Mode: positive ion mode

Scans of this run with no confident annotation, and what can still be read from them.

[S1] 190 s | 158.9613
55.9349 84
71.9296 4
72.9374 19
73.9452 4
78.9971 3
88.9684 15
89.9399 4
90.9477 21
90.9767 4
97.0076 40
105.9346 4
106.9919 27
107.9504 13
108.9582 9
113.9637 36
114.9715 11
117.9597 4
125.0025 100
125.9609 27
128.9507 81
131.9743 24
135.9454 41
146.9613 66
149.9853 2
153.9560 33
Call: Likely inorganic or metal-containing ion. Confidence 0.80.

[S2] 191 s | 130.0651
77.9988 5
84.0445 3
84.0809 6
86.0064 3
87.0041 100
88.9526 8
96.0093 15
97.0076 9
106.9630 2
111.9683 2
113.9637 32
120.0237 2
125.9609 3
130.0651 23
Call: Composition C9H8N+; not identified further. May be an in-source fragment. Some main peaks are unassigned, so the spectrum may be mixed.

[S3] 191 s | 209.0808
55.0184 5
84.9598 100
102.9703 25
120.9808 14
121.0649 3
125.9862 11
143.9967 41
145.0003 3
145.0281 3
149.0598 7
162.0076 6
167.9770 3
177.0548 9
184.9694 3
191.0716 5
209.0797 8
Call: Tentative composition C11H13O4+. This spectrum alone may not be enough to confirm it. Some main peaks are unassigned, so the spectrum may be mixed.

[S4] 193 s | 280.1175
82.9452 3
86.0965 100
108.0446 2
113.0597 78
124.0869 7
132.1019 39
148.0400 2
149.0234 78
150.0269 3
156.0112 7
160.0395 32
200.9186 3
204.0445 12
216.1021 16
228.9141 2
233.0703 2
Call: Tentatively 2-[[(1S)-1-carboxy-3-methylbutyl]carbamoyl]benzoic acid, CC(C)CC(NC(=O)c1ccccc1C(=O)O)C(=O)O or a related isomer (C14H17NO5, [M+H]+). Confidence 0.62.
Assigned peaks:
- 86.0965 C5H12N+
- 113.0597 C6H9O2+
- 132.1019 C6H14NO2+
- 149.0234 C8H5O3+
- 160.0395 C9H6NO2+
- 216.1021 C13H14NO2+ (CH2O2 + H2O lost)
Candidates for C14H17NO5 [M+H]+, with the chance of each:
- 2-[[(1S)-1-carboxy-3-methylbutyl]carbamoyl]benzoic acid, CC(C)CC(NC(=O)c1ccccc1C(=O)O)C(=O)O 0.62
- CCC(C)C(NC(=O)c1ccccc1C(=O)O)C(=O)O (in silico) 0.03
- not listed 0.35

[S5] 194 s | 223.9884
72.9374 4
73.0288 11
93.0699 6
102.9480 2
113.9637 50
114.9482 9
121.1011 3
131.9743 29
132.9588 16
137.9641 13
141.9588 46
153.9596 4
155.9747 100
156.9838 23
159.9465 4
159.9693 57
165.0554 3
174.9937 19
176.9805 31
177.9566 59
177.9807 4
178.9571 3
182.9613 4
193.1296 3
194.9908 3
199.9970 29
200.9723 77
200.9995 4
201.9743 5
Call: Likely inorganic or metal-containing ion. Confidence 0.80.

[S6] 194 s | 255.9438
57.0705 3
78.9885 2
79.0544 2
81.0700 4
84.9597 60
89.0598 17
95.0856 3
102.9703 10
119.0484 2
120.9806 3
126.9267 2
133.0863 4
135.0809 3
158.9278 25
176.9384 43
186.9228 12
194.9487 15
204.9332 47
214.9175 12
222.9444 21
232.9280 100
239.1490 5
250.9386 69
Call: Likely inorganic or metal-containing ion. Confidence 0.80.

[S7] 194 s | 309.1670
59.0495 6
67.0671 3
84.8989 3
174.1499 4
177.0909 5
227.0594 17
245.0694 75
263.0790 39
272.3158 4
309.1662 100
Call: Tentative composition C15H26NaO5+. This ion alone may not settle the call. Some main peaks are unassigned, so the spectrum may be mixed.

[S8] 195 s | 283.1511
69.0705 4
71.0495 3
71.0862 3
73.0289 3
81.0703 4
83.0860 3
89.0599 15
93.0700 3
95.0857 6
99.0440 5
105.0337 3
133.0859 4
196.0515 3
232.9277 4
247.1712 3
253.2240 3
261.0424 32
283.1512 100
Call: Tentative composition C13H24NaO5+. This spectrum alone may not be enough to confirm it.

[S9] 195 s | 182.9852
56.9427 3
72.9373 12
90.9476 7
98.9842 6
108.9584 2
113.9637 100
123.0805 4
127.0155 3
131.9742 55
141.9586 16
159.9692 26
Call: Likely inorganic or metal-containing ion. Confidence 0.80.

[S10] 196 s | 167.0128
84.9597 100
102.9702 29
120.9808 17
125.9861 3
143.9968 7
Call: Likely inorganic or metal-containing ion. Confidence 0.80.

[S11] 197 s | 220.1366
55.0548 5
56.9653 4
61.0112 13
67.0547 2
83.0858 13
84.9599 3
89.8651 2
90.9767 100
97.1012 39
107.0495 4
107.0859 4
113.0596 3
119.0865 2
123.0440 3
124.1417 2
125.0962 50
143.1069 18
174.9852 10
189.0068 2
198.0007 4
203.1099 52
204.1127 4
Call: Composition C10H22NO2S+; not identified further. Confidence 0.96.
Assigned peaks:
- 55.0548 C4H7+
- 61.0112 C2H5S+
- 83.0858 C6H11+
- 97.1012 C7H13+
- 107.0495 C7H7O+
- 107.0859 C8H11+
- 125.0962 C8H13O+ (C2H9NOS lost)
- 143.1069 C8H15O2+ (C2H7NS lost)
- 203.1099 C10H19O2S+ (NH3 lost)

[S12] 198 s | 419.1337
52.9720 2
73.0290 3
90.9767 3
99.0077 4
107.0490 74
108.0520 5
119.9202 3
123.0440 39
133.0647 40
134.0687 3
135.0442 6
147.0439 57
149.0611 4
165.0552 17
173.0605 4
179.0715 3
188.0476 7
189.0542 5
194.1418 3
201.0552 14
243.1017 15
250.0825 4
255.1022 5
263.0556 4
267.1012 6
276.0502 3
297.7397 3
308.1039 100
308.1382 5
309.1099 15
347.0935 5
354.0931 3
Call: C21H23O9+; most likely C21H22O9 as [M+H]+. No structure assigned. Confidence 0.87.
Assigned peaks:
- 107.0490 C7H7O+
- 123.0440 C7H7O2+
- 133.0647 C9H9O+
- 135.0442 C8H7O2+
- 147.0439 C9H7O2+
- 165.0552 C9H9O3+
- 173.0605 C11H9O2+
- 189.0542 C11H9O3+
- 201.0552 C12H9O3+
- 243.1017 C15H15O3+
- 255.1022 C16H15O3+
- 267.1012 C17H15O3+
- 308.1039 C19H16O4+•
Candidates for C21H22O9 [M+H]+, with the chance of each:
- Equol 7-O-glucuronide, O=C(O)C1OC(Oc2ccc3c(c2)OCC(c2ccc(O)cc2)C3)C(O)C(O)C1O 0.48
- Equol 4'-O-glucuronide, O=C(O)C1OC(Oc2ccc(C3COc4cc(O)ccc4C3)cc2)C(O)C(O)C1O 0.11
- not listed 0.41

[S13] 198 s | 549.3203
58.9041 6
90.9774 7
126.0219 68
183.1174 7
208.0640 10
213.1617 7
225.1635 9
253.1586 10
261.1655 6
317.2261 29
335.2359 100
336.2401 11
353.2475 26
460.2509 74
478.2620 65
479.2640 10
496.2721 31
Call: Tentative composition C26H49N2O8S+. Likely class: Steroids and steroid derivatives. This scan alone may not settle the call. Confidence 0.71.
Assigned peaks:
- 126.0219 C2H8NO3S+
- 183.1174 C14H15+
- 208.0640 C7H14NO4S+
- 225.1635 C17H21+
- 317.2261 C16H33N2O2S+
- 460.2509 C26H38NO4S+ (H11NO4 lost)
- 478.2620 C26H40NO5S+ (H9NO3 lost)
- 496.2721 C26H42NO6S+ (2 H2O + NH3 lost)

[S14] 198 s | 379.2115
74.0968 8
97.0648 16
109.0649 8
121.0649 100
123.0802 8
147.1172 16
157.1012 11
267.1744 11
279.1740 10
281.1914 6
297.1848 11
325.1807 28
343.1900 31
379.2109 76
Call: C21H31O6+; most likely C21H30O6 as [M+H]+. No structure assigned. Likely class: Steroids and steroid derivatives. Confidence 0.81.
Assigned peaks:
- 97.0648 C6H9O+
- 109.0649 C7H9O+
- 121.0649 C8H9O+
- 123.0802 C8H11O+
- 147.1172 C11H15+
- 157.1012 C12H13+
- 267.1744 C19H23O+
- 279.1740 C20H23O+
- 297.1848 C20H25O2+ (CH6O4 lost)
- 325.1807 C21H25O3+ (3 H2O lost)
- 343.1900 C21H27O4+ (2 H2O lost)
- 379.2109 C21H31O6+ (precursor)
Candidates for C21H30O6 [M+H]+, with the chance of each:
- CC12CCC(=O)C=C1CCC1C2C(O)CC2(C)C1CCC2(O)C(=O)C(O)O 0.21
- 18-hydroxycortisol, CC12CCC(=O)C=C1CCC1C2C(O)CC2(CO)C1CCC2(O)C(=O)CO 0.13
- CC12CCC(=O)CC1=CCC1C2C(O)CC2(C)C1CC(O)C2(O)C(=O)CO 0.08
- CC12CCC(=O)C=C1CCC1C2C(O)CC2(C)C(O)(C(=O)CO)CCC12O 0.07
- CC12CCC(=O)C=C1CCC1C2C(O)(O)CC2(C)C1CCC2(O)C(=O)CO 0.05
- not listed 0.46

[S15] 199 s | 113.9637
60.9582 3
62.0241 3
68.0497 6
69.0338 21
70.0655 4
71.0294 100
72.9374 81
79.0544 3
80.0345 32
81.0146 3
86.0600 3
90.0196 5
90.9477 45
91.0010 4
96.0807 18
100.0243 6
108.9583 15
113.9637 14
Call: Reads as iron adduct ion (FeC2H4NO+). This scan alone may not settle the call. Confidence 0.95.

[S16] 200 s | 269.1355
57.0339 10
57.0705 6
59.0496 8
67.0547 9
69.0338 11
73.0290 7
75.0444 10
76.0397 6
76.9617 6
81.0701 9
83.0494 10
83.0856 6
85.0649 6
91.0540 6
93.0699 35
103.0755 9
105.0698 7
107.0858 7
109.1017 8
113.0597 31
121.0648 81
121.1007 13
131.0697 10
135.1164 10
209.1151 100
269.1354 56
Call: C12H22NaO5+; most likely C12H22O5 as [M+Na]+. No structure assigned. This ion alone may not settle the call. Confidence 0.79.
Assigned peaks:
- 57.0339 C3H5O+
- 57.0705 C4H9+
- 59.0496 C3H7O+
- 67.0547 C5H7+
- 69.0338 C4H5O+
- 73.0290 C3H5O2+
- 75.0444 C3H7O2+
- 81.0701 C6H9+
- 83.0494 C5H7O+
- 83.0856 C6H11+
- 85.0649 C5H9O+
- 91.0540 C7H7+
- 93.0699 C7H9+
- 103.0755 C5H11O2+
- 105.0698 C8H9+
- 107.0858 C8H11+
- 109.1017 C8H13+
- 113.0597 C6H9O2+
- 121.0648 C8H9O+
- 121.1007 C9H13+
- 131.0697 C6H11O3+
- 135.1164 C10H15+
- 209.1151 C10H18NaO3+ (C2H4O2 lost)
- 269.1354 C12H22NaO5+ (precursor)
